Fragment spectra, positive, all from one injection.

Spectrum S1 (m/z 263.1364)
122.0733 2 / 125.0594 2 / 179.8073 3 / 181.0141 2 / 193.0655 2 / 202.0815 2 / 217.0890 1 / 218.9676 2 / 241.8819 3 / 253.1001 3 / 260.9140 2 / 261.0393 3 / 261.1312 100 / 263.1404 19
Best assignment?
Tentative composition C12H20N2NaO3+. This ion alone may not settle the call. Observed at 1.9 min.

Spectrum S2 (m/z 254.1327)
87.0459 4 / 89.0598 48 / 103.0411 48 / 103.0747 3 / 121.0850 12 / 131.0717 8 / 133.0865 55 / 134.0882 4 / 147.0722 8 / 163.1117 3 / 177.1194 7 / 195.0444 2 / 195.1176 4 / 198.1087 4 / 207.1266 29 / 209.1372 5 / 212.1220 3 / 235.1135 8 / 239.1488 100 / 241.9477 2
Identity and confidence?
Small ions: 121.0850 C5H13O3+. Observed at 1.9 min.

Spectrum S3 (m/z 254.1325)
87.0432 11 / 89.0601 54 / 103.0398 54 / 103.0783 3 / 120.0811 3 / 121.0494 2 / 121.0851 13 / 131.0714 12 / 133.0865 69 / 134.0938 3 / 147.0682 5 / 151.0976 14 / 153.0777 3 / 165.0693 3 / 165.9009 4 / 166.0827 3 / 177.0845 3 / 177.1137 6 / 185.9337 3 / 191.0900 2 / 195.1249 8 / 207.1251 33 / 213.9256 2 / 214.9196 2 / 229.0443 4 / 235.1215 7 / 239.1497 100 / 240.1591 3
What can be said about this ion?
Small ions: 121.0851 C5H13O3+, 87.0432 C4H7O2+. Observed at 1.9 min.

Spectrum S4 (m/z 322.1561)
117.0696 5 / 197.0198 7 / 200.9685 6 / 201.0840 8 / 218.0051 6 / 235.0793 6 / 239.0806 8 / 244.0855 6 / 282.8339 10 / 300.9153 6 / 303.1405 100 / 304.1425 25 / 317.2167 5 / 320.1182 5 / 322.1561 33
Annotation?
Tentative composition C19H20N3O2+. This scan alone may not settle the call. Observed at 2.1 min.

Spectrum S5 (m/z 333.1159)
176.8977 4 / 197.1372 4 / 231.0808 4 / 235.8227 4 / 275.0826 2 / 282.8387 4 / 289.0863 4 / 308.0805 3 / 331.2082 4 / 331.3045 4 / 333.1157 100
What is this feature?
Tentative composition C12H22NaO9+. This scan alone may not settle the call. Observed at 2.2 min.

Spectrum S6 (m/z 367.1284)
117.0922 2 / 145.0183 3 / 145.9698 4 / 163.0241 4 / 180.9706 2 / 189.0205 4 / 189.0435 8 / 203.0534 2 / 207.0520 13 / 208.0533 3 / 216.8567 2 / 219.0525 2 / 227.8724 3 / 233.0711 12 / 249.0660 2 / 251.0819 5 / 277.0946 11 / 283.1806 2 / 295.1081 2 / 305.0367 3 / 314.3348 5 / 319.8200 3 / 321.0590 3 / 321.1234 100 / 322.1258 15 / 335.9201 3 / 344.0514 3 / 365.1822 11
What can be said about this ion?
Likely formula C20H18N2O5 ([M+H]+, ion C20H19N2O5+). This scan alone may not settle the call. (p = 0.76). Observed at 2.2 min.
Peak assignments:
- 207.0520 C10H9NO4+•
- 233.0711 C15H9N2O+
- 251.0819 C15H11N2O2+
- 277.0946 C14H15NO5+•
- 321.1234 C19H17N2O3+ (CH2O2 lost)

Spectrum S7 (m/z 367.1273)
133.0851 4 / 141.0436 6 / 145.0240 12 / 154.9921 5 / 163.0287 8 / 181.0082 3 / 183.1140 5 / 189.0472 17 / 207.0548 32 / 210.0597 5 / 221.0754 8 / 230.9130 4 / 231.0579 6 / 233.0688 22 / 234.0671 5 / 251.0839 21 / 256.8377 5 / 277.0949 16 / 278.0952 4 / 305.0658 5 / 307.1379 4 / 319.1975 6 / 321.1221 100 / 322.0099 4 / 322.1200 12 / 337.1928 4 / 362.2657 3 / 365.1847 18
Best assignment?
Tentative composition C20H19N2O5+. This scan alone may not settle the call. (p = 0.78). Observed at 2.2 min.
Peak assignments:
- 141.0436 C9H5N2+
- 145.0240 C4H5N2O4+
- 207.0548 C13H7N2O+
- 233.0688 C12H11NO4+•
- 277.0949 C17H13N2O2+ (C3H6O3 lost)
- 321.1221 C19H17N2O3+ (CH2O2 lost)

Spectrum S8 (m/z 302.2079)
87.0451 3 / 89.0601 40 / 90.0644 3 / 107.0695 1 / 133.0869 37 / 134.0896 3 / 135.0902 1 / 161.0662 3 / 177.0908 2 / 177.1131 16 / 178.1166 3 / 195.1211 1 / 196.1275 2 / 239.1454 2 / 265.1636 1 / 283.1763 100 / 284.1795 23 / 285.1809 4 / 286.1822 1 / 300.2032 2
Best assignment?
Reads as magnesium adduct ion (MgC16H31O2Na+). (p = 0.53). Observed at 2.2 min.

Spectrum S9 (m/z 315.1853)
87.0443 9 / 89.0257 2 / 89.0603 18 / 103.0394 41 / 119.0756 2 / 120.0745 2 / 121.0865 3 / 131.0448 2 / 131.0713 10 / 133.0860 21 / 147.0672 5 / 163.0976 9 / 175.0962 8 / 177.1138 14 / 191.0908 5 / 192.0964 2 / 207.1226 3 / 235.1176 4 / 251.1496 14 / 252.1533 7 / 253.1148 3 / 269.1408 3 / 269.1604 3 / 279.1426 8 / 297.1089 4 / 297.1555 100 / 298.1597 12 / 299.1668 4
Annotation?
Reads as magnesium adduct ion (MgC15H31O3S+). (p = 0.50). Observed at 2.2 min.

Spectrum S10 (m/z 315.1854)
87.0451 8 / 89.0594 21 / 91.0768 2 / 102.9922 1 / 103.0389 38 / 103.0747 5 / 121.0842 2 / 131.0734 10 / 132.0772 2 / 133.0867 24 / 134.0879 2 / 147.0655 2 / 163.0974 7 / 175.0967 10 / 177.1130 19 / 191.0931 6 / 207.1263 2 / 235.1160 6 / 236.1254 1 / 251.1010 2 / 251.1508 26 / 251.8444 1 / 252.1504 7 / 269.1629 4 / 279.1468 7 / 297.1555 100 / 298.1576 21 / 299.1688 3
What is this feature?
Reads as magnesium adduct ion (MgC15H31O3S+). (p = 0.50). Observed at 2.2 min.

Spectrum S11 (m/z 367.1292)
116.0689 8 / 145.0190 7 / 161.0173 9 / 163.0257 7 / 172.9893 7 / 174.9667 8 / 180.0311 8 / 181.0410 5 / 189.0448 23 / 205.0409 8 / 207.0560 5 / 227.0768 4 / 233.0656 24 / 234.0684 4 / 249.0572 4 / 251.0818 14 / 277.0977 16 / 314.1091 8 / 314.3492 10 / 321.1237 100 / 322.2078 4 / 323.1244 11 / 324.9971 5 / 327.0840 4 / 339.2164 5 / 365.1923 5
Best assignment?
Tentative composition C20H19N2O5+. This scan alone may not settle the call. (p = 0.78). Observed at 2.2 min.
Peak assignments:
- 207.0560 C13H7N2O+
- 251.0818 C15H11N2O2+
- 277.0977 C17H13N2O2+ (C3H6O3 lost)
- 321.1237 C19H17N2O3+ (CH2O2 lost)

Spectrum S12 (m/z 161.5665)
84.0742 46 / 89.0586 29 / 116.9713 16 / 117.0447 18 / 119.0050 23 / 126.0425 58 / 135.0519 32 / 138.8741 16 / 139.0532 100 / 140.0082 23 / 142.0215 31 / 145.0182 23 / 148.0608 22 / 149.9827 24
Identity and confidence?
No confident match or formula. Observed at 2.2 min.

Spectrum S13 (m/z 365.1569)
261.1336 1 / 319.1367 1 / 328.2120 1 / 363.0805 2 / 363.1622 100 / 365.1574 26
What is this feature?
Tentative composition C14H30KO8+. This ion alone may not settle the call. Much of the strong signal is not assigned to this ion. Observed at 2.4 min.

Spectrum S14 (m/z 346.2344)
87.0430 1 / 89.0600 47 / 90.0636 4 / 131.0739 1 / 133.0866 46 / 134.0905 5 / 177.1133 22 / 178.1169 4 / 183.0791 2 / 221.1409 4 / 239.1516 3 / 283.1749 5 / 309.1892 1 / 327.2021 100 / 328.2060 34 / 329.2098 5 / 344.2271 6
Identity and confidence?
Small ions: 89.0600 C4H9O2+. Possible markers: 89.0600 (polyethylene glycol unit). Observed at 2.4 min.

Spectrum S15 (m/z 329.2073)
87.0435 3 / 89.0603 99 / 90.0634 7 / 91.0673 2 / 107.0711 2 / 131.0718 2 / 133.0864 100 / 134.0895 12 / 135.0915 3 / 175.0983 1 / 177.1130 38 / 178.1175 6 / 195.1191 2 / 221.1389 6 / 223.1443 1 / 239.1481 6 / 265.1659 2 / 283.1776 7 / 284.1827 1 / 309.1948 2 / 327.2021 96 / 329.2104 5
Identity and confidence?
Small ions: 89.0603 C4H9O2+. Possible markers: 89.0603 (polyethylene glycol unit). Observed at 2.4 min.

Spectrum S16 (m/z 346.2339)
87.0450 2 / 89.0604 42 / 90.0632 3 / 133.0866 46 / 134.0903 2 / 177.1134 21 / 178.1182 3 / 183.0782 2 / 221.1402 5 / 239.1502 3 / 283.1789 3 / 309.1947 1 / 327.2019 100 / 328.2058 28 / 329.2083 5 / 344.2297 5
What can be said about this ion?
Tentative composition C14H34NO8+. The selected precursor is its M+2 isotope peak. (p = 0.57). Observed at 2.4 min.

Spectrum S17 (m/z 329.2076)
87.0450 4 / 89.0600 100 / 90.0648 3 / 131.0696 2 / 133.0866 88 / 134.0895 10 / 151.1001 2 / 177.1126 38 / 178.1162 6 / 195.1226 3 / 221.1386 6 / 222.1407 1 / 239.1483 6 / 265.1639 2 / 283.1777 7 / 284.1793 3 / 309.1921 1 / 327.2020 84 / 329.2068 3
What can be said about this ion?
Small ions: 89.0600 C4H9O2+. Possible markers: 89.0600 (polyethylene glycol unit). Observed at 2.4 min.

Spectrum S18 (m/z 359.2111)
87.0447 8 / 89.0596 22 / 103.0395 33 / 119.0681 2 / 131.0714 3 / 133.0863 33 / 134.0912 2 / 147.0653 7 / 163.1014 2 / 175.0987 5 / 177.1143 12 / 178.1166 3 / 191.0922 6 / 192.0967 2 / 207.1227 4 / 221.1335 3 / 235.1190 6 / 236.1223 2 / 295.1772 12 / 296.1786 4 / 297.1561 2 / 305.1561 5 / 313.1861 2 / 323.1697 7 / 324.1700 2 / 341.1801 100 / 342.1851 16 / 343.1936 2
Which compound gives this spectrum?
Reads as magnesium adduct ion (MgC17H35O4S+). (p = 0.81). Observed at 2.4 min.

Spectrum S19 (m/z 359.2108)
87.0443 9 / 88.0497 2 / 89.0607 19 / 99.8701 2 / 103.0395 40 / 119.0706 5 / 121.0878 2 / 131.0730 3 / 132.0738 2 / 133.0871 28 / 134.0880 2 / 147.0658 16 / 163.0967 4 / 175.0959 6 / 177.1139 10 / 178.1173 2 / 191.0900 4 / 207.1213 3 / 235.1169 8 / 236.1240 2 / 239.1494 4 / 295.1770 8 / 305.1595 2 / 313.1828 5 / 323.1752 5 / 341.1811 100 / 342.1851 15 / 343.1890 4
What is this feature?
Reads as magnesium adduct ion (MgC17H35O4S+). (p = 0.81). Observed at 2.4 min.

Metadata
Organism or sample type: Homo sapiens
Instrument: maXis
Study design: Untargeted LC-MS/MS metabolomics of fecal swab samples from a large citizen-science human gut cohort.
Clinical group: unhealthy (not otherwise specified)
Material: feces
Extract: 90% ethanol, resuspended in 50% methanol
Dataset: AmericanGut3K dataset
Keywords: Fecal
MassIVE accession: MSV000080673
